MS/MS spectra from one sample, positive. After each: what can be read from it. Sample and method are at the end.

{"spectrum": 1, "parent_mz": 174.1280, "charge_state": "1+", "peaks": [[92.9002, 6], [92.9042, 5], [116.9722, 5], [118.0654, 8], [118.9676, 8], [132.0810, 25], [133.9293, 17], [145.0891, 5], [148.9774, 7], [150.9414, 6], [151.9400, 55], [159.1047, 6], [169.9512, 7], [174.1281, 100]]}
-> Composition C12H16N+; not identified further. tR 11.9 min.

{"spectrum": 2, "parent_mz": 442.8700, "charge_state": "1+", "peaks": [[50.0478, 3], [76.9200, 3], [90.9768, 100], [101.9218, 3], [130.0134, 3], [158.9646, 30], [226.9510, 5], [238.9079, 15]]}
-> Likely inorganic or metal-containing ion. Estimated probability 0.80. tR 11.9 min.

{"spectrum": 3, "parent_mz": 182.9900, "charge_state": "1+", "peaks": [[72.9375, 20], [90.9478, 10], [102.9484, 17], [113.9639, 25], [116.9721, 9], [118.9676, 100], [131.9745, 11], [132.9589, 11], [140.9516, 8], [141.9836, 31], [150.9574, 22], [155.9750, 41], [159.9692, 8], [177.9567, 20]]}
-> Likely inorganic or metal-containing ion. Estimated probability 0.80. tR 11.9 min.

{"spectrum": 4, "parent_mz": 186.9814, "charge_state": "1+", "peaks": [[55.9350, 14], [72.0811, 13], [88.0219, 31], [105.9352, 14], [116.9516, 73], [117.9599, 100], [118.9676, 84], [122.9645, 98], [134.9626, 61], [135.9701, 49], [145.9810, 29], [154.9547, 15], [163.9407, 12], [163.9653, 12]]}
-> Likely inorganic or metal-containing ion. Estimated probability 0.80. tR 11.9 min.

{"spectrum": 5, "parent_mz": 194.1179, "charge_state": "1+", "peaks": [[58.0657, 19, "C3H8N+ loss of C8H8O2"], [107.0492, 3, "C7H7O+ loss of C4H9NO"], [112.9670, 6], [135.0443, 74, "C8H7O2+ loss of C3H9N"], [135.1168, 3], [148.9774, 2], [153.0274, 4], [171.0380, 5], [194.1176, 100, "C11H16NO2+ (precursor)"]]}
-> Tentatively (4-carboxyphenyl)methyl-trimethylazanium, C[N+](C)(C)Cc1ccc(C(=O)O)cc1 (C11H16NO2, [M]+). Estimated probability 0.56. tR 11.8 min.
Structure candidates for C11H16NO2 [M]+, most likely first: (4-carboxyphenyl)methyl-trimethylazanium, C[N+](C)(C)Cc1ccc(C(=O)O)cc1 0.56; (3-carboxyphenyl)methyl-trimethylazanium, C[N+](C)(C)Cc1cccc(C(=O)O)c1 0.06; not listed 0.38

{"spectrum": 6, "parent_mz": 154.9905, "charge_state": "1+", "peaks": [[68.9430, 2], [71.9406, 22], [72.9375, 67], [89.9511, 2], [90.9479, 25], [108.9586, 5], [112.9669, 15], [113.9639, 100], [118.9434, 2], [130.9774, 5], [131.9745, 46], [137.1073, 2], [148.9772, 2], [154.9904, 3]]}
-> Likely inorganic or metal-containing ion. Estimated probability 0.80. tR 11.8 min.

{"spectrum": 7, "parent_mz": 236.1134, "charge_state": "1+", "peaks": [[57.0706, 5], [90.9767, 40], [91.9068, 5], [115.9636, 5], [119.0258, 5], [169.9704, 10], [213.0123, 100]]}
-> Likely inorganic or metal-containing ion. A better scan would help confirm this. Estimated probability 0.78. tR 11.9 min.

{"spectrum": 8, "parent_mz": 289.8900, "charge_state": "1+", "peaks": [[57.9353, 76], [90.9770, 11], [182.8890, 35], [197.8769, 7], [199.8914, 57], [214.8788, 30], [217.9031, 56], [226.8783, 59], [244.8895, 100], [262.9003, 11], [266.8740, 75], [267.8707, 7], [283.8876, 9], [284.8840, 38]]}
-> Likely inorganic or metal-containing ion. Estimated probability 0.80. tR 11.9 min.

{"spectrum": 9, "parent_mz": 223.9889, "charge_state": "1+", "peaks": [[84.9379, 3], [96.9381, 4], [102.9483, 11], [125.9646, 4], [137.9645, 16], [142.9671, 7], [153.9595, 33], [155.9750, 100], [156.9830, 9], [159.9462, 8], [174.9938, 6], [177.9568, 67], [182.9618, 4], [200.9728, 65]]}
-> Likely inorganic or metal-containing ion. Estimated probability 0.80. tR 11.8 min.

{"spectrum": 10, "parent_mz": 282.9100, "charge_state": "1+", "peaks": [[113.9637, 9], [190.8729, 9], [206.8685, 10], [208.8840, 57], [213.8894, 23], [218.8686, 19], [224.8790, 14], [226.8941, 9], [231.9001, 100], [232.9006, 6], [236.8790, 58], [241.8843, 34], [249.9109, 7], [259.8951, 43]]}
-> Likely inorganic or metal-containing ion. Estimated probability 0.80. tR 11.9 min.

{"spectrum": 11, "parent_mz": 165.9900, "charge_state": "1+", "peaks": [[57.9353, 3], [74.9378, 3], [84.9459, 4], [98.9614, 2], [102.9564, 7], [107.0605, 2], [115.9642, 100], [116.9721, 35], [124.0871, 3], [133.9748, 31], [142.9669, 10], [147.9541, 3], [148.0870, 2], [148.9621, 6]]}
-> Likely inorganic or metal-containing ion. Estimated probability 0.80. tR 11.8 min.

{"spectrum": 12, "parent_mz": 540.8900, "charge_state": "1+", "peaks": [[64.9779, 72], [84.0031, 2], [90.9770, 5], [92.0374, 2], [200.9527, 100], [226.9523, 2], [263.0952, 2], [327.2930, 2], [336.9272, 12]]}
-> Likely inorganic or metal-containing ion. Estimated probability 0.80. tR 11.8 min.

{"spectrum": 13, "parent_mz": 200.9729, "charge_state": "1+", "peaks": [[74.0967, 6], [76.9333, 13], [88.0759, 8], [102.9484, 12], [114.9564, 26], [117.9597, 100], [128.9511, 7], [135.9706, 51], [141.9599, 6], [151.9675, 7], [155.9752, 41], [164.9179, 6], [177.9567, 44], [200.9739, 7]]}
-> Likely inorganic or metal-containing ion. Estimated probability 0.80. tR 11.9 min.

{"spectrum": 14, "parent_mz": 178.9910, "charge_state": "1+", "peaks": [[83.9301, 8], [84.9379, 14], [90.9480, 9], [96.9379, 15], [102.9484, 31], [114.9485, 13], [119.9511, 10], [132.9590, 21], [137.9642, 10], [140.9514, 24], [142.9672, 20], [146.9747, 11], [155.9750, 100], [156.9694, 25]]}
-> Likely inorganic or metal-containing ion. Estimated probability 0.80. tR 11.9 min.

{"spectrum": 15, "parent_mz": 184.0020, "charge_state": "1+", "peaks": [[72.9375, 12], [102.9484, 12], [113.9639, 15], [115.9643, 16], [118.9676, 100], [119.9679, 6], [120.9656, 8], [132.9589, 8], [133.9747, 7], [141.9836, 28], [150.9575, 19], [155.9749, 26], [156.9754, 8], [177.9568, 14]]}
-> Likely inorganic or metal-containing ion. Estimated probability 0.80. tR 11.9 min.

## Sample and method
Organism: Mus musculus
Mass spectrometer: Q Exactive
Extract: methanol-water (1:1)
Method: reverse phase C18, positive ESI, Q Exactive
Title: ABX 3D Mouse Plates 1-16
Keywords: 3DMouse
MassIVE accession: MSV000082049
